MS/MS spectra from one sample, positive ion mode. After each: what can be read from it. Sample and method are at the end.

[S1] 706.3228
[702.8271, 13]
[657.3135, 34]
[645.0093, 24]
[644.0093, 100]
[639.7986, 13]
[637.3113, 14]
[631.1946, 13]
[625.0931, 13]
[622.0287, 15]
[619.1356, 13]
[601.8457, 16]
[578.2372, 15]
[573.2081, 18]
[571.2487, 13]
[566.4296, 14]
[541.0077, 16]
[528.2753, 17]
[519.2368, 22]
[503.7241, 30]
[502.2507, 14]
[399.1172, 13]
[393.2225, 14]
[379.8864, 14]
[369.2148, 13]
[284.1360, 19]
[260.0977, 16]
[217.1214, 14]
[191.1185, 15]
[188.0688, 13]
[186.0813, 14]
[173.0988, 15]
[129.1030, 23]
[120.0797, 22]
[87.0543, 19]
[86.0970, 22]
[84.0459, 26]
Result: Small ions: 129.1030 C6H13N2O+, 86.0970 C5H12N+. No confident formula. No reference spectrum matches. Elutes at 3.0 min.

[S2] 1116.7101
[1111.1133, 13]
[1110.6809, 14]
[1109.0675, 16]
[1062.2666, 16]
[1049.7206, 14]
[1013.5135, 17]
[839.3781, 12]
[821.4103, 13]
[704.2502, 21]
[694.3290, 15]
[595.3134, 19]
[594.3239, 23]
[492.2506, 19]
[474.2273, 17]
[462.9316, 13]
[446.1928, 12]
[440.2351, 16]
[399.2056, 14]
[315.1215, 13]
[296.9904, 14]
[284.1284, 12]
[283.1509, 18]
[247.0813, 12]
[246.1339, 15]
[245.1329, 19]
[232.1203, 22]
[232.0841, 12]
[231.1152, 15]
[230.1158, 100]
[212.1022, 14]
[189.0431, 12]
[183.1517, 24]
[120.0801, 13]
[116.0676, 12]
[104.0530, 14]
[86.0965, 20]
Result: Small ions: 86.0965 C5H12N+. No confident formula. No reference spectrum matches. Elutes at 3.3 min.

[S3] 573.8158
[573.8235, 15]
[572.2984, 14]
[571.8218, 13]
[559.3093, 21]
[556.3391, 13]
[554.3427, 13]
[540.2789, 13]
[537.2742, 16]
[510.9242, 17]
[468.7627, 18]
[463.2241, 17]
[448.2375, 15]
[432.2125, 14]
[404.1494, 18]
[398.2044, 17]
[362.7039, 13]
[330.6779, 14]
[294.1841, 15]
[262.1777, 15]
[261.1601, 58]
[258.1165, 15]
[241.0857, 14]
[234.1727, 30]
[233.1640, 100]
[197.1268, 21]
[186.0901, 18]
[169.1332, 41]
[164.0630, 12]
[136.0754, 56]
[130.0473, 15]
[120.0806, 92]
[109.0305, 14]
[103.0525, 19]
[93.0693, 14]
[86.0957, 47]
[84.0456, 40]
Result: Small ions: 120.0806 C8H10N+, 84.0456 C4H6NO+. No confident formula. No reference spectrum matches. Elutes at 3.8 min.

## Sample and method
Organism: Fusobacterium periodonticum
MS platform: maXis
Preparation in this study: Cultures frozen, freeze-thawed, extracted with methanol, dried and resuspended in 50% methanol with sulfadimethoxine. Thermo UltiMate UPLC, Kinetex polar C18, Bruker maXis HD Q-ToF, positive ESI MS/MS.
Extract: methanol
Material: bacterial culture
Time: 72 h anaerobic incubation
Medium: fecal culture medium with bile salts
Method: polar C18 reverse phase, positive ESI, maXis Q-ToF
Strain: Fusobacterium periodonticum 1_A_54/D10
Project: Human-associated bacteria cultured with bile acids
